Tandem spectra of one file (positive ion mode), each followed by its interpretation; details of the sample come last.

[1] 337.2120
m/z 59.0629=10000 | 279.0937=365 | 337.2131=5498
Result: Best ion formula, uncertain: C18H29N2O4+. Some main peaks are unassigned, so the spectrum may be mixed. Retention 7.6 min.

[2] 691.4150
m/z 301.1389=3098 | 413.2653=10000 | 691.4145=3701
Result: Best ion formula, uncertain: C40H60NaO8+. This scan alone may not settle the call. Retention 7.6 min.

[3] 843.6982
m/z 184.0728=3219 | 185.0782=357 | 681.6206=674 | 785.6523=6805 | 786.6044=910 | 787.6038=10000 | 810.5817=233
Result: Best ion formula, uncertain: C48H96N2O7P+. Retention 7.3 min.

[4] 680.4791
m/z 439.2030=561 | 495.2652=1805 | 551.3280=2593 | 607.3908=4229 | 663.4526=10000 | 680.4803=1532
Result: Neutral losses: NH3 to 663.4526. Tentatively Tris(2,4-di-tert-butylphenyl)phosphate, CC(C)(C)c1ccc(OP(=O)(Oc2ccc(C(C)(C)C)cc2C(C)(C)C)Oc2ccc(C(C)(C)C)cc2C(C)(C)C)c(C(C)(C)C)c1 (C42H63O4P, [M+NH4]+). Retention 7.6 min.
Ranked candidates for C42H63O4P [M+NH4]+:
- Tris(2,4-di-tert-butylphenyl)phosphate, CC(C)(C)c1ccc(OP(=O)(Oc2ccc(C(C)(C)C)cc2C(C)(C)C)Oc2ccc(C(C)(C)C)cc2C(C)(C)C)c(C(C)(C)C)c1 0.61
- tris(3,5-ditert-butylphenyl) phosphate, CC(C)(C)c1cc(OP(=O)(Oc2cc(C(C)(C)C)cc(C(C)(C)C)c2)Oc2cc(C(C)(C)C)cc(C(C)(C)C)c2)cc(C(C)(C)C)c1 0.04
- other 0.35

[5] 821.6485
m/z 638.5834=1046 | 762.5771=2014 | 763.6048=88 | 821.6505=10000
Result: Neutral losses: C3H9N to 762.5771. Probably SM 41:2;O2, C46H91N2O6P, as [M+Na]+. Retention 7.5 min.

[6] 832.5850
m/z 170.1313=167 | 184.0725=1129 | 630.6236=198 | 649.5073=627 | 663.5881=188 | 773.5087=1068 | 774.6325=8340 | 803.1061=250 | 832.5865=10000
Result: Neutral losses: C3H9N to 773.5087. Best ion formula, uncertain: C48H83NO8P+. Retention 7.7 min.

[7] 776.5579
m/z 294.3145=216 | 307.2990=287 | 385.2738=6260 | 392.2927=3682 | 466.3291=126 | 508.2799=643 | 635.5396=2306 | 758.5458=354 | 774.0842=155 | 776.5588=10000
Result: Neutral losses: C2H8NO4P to 635.5396. Tentatively the lipid PE O-40:7 (C45H78NO7P, [M+H]+). Retention 7.2 min.

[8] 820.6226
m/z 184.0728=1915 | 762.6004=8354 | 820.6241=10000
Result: Best ion formula, uncertain: C48H87NO7P+. This scan alone may not settle the call. Retention 7.2 min.

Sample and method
Sample origin: Mus musculus
Strain: C57BL/6
Material: plasma
Treatment: high-fat diet plus streptozotocin
Time: 24 weeks of age
Study: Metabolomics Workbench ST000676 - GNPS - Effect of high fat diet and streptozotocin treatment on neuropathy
